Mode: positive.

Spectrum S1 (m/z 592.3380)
592.3361/1.000 "C30H52NNaO7P+ precursor";
533.2624/0.903 "C27H43NaO7P+ loss of C3H9N";
146.9814/0.390 "C2H5NaO4P+";
86.0966/0.167 "C5H12N+";
409.2704/0.115;
534.2662/0.090;
387.2885/0.071 "C25H39O3+";
104.1073/0.034;
410.2711/0.011;
91.0535/0.009
Likely the lipid LPC 22:5 (C30H52NO7P, [M+Na]+).

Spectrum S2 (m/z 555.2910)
313.2727/1.000 "C19H37O3+";
155.0097/0.845 "C3H8O5P+";
393.2404/0.167 "C19H38O6P+";
239.2372/0.136 "C16H31O+";
401.2893/0.129 "C22H41O6+";
317.0633/0.122 "C9H18O10P+";
314.2757/0.118;
71.0864/0.099 "C5H11+";
537.2772/0.082;
72.0440/0.063;
95.0835/0.058;
127.0417/0.056;
69.0698/0.047 "C5H9+";
383.2824/0.047;
57.0701/0.046 "C4H9+";
267.9778/0.043;
555.2855/0.042 "C25H48O11P+ precursor";
121.0488/0.042 "C4H9O4+";
256.0899/0.041;
100.1123/0.040;
380.2446/0.039;
477.2535/0.039;
394.2430/0.038;
221.2234/0.038;
243.0206/0.038;
184.0723/0.038;
262.9013/0.038;
97.1001/0.038
Likely the lipid LPI 16:0 (C25H49O12P, [M+H-H2O]+).

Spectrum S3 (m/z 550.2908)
507.2473/1.000 "C25H41NaO7P+ loss of C2H5N";
550.2902/0.949 "C27H46NNaO7P+ precursor";
164.0078/0.781 "C2H8NNaO4P+";
120.9660/0.293;
409.2690/0.292 "C25H38NaO3+";
387.2884/0.279 "C25H39O3+";
508.2507/0.082;
145.9977/0.076 "C2H6NNaO3P+";
427.2795/0.071;
410.2747/0.035;
55.0547/0.020;
489.2326/0.019;
195.0027/0.018;
388.2930/0.018;
93.0701/0.017;
184.0683/0.015;
104.1076/0.014;
67.0538/0.014;
119.0847/0.012;
91.0533/0.011;
145.1025/0.011;
95.0850/0.010
Likely the lipid LPE 22:5 (C27H46NO7P, [M+Na]+).

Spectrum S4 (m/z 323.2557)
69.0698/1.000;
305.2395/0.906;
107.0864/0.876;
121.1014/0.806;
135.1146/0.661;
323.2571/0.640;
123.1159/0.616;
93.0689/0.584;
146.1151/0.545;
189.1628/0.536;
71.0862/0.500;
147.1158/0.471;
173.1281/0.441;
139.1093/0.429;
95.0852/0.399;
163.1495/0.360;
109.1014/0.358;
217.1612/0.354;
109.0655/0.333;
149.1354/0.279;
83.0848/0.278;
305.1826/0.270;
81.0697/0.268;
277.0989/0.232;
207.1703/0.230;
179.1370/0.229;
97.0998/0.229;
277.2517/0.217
Low-mass fragments fit 147.1158 C11H15+, 123.1159 C9H15+, 121.1014 C9H13+, 109.1014 C8H13+, 95.0852 C7H11+, 83.0848 C6H11+, 81.0697 C6H9+, 69.0698 C5H9+.

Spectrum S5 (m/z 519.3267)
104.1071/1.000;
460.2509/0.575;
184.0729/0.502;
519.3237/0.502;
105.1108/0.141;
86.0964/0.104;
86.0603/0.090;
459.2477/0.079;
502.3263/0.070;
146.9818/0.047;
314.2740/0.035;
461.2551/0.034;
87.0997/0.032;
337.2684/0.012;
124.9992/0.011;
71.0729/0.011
Neutral losses: C3H9N to 460.2509. Low-mass fragments fit 104.1071 C5H14NO+, 86.0964 C5H12N+, 86.0603 C4H8NO+. Possible markers: 104.1071 (choline).

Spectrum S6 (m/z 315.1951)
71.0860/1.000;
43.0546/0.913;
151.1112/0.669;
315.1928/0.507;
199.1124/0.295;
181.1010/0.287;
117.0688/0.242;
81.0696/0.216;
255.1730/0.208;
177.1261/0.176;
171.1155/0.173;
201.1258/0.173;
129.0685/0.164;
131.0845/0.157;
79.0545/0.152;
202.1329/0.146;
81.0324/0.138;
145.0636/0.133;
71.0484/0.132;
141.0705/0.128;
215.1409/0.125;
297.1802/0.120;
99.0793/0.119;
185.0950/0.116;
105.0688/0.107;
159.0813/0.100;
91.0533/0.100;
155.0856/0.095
Neutral losses: C2H4O2 to 255.1730. Low-mass fragments fit 155.0856 C12H11+, 151.1112 C10H15O+, 131.0845 C10H11+, 81.0696 C6H9+, 79.0545 C6H7+, 71.0860 C5H11+, 43.0546 C3H7+.

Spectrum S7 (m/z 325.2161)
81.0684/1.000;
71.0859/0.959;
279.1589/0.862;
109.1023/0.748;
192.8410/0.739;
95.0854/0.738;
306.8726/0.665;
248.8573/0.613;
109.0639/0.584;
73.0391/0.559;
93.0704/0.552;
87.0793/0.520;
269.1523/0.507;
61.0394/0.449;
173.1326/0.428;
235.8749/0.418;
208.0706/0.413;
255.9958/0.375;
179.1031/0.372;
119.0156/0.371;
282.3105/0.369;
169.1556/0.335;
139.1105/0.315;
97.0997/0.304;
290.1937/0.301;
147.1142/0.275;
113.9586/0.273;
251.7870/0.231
Neutral losses: C4H8 to 269.1523. Low-mass fragments fit 173.1326 C13H17+, 95.0854 C7H11+, 73.0391 C2H5N2O+, 71.0859 C5H11+.

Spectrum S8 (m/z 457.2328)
457.2311/1.000 "C21H39NaO7P+ precursor";
337.2717/0.223 "C19H38NaO3+";
120.9659/0.114;
195.0009/0.062;
377.2646/0.058 "C21H38NaO4+ loss of HPO3";
439.2216/0.049 "C21H37NaO6P+ loss of H2O";
176.9927/0.045 "C3H7NaO5P+";
109.1001/0.043 "C8H13+";
359.2491/0.027;
191.1777/0.024;
378.2722/0.022;
89.0599/0.022 "C4H9O2+";
165.0868/0.020;
338.2756/0.020;
91.0523/0.020;
259.2310/0.020;
93.0684/0.018;
123.1157/0.017 "C9H15+";
115.0741/0.016;
175.1451/0.015;
119.0821/0.014;
264.2402/0.014;
286.2515/0.013;
135.1160/0.013 "C10H15+";
238.8999/0.012;
175.1048/0.012;
107.0822/0.012;
375.3195/0.012
A weak lead: LPA 18:2, C21H39O7P, [M+Na]+.

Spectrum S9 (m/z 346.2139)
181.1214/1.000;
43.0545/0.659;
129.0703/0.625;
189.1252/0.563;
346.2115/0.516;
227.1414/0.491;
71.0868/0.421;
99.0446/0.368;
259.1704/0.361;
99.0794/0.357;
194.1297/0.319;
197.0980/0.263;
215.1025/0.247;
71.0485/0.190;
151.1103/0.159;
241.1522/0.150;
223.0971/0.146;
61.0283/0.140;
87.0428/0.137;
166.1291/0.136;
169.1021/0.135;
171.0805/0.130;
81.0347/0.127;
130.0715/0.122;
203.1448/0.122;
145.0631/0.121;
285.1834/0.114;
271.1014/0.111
Low-mass fragments fit 61.0283 C2H5O2+, 43.0545 C3H7+.

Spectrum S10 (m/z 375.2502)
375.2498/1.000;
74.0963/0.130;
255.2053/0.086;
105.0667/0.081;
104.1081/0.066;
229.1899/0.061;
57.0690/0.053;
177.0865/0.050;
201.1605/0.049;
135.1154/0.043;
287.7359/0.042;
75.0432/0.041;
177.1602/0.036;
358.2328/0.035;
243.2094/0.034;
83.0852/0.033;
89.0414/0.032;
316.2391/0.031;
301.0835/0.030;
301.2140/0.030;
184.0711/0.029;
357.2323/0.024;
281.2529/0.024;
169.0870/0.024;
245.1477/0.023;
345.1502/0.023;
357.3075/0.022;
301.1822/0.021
Low-mass fragments fit 83.0852 C6H11+, 75.0432 C3H7O2+, 74.0963 C4H12N+, 57.0690 C4H9+.

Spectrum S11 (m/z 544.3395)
184.0724/1.000 "C5H15NO4P+";
104.1071/0.400 "C5H14NO+";
544.3365/0.389 "C28H51NO7P+ precursor";
86.0600/0.362 "C4H8NO+";
485.2536/0.051;
86.0961/0.043 "C5H12N+";
526.3280/0.034;
105.1097/0.033;
146.9810/0.020;
125.0002/0.019;
60.0815/0.017;
104.0699/0.016;
361.2711/0.014;
484.2436/0.012;
87.0627/0.010
A weak lead: LPC 20:4, C28H50NO7P, [M+H]+.

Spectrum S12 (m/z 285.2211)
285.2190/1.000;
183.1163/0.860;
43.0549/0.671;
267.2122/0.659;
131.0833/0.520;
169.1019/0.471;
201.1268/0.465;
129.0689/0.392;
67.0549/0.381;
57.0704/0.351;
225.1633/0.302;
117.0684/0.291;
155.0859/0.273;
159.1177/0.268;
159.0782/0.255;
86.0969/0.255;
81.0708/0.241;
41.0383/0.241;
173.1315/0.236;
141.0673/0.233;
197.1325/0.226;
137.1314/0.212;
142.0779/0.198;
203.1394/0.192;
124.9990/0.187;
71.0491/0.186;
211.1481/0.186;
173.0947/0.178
Low-mass fragments fit 173.1315 C13H17+, 129.0689 C10H9+, 71.0491 C4H7O+, 57.0704 C4H9+, 41.0383 C3H5+.

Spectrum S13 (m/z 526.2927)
483.2471/1.000 "C23H41NaO7P+ loss of C2H5N";
526.2885/0.744 "C25H46NNaO7P+ precursor";
164.0076/0.636 "C2H8NNaO4P+";
363.2874/0.366;
385.2707/0.355;
120.9664/0.301;
86.0596/0.203 "C4H8NO+";
44.0498/0.119 "C2H6N+";
484.2505/0.066;
145.9982/0.047 "C2H6NNaO3P+";
195.0007/0.042;
364.2941/0.041;
465.2304/0.033;
81.0698/0.032;
184.0711/0.026;
45.0353/0.024;
83.0840/0.024;
45.0527/0.023;
277.2106/0.021;
508.2730/0.020;
473.3588/0.019;
91.0536/0.019;
384.8819/0.019;
200.1499/0.019;
100.1116/0.018;
79.0538/0.017;
403.2779/0.017;
483.1949/0.015
Ion C25H46NNaO7P+, likely [M+Na]+ of C25H46NO7P; structure open. Class: Glycerophospholipids.

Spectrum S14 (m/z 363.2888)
363.2868/1.000 "C23H39O3+ precursor";
95.0855/0.766 "C7H11+";
81.0698/0.667 "C6H9+";
67.0547/0.652 "C5H7+";
55.0546/0.387 "C4H7+";
69.0698/0.359 "C5H9+";
79.0537/0.315 "C6H7+";
107.0844/0.305 "C8H11+";
109.1013/0.242 "C8H13+";
93.0693/0.223 "C7H9+";
57.0336/0.215 "C3H5O+";
83.0862/0.166 "C6H11+";
133.1022/0.148;
121.1001/0.140 "C9H13+";
135.1158/0.100 "C10H15+";
131.0854/0.093 "C10H11+";
177.1606/0.089;
43.0550/0.077 "C3H7+";
83.0487/0.075 "C5H7O+";
159.1152/0.072;
137.1307/0.069;
119.0833/0.068;
91.0530/0.064;
149.1303/0.059;
71.0497/0.059 "C4H7O+";
57.0716/0.058;
163.1468/0.057 "C12H19+";
123.1167/0.057 "C9H15+"
Ion C23H39O3+, likely [M+H-H2O]+ of C23H40O4; structure open.

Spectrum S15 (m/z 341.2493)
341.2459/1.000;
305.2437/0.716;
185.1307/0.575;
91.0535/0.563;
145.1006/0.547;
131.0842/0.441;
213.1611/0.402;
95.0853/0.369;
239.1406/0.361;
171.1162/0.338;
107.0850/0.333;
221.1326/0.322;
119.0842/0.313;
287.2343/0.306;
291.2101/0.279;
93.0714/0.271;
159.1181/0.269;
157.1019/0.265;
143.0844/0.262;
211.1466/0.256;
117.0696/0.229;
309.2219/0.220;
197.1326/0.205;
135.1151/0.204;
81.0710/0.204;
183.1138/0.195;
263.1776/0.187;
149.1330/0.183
Neutral losses: CH4O to 309.2219. Low-mass fragments fit 117.0696 C9H9+, 107.0850 C8H11+, 95.0853 C7H11+, 91.0535 C7H7+. Possible markers: 91.0535 (benzyl or tropylium).

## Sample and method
Species: Homo sapiens
MS platform: 6545 Q-TOF LC/MS
Title: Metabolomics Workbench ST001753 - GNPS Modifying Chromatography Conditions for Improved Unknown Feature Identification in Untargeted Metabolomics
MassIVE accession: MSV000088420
